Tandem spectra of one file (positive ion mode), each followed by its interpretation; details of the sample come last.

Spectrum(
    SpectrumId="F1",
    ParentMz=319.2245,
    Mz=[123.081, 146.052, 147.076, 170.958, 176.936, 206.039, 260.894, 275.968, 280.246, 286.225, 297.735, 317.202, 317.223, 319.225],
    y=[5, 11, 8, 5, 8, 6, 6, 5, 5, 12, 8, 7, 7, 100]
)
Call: The ion is C18H32NaO3+. Another ion of the same compound would help confirm this. Elutes at 323 s.

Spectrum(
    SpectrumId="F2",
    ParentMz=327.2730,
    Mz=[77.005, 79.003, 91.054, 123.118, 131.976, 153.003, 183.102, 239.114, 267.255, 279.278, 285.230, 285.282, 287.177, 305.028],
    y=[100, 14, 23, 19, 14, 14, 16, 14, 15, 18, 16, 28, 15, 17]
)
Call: Low-mass fragments fit 91.054 C7H7+. Commonly read as 91.054 (benzyl or tropylium), though other structures fit. Elutes at 324 s.

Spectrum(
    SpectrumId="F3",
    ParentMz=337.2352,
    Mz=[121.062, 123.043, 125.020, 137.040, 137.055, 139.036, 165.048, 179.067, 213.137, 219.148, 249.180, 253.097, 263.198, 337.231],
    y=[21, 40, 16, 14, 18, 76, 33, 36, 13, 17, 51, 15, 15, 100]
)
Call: No annotation. Elutes at 323 s.

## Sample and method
Instrument: maXis
This injection: run type: blank; method: C18 reverse phase, positive ESI, maXis Impact HD
Project: HMP cultures full set
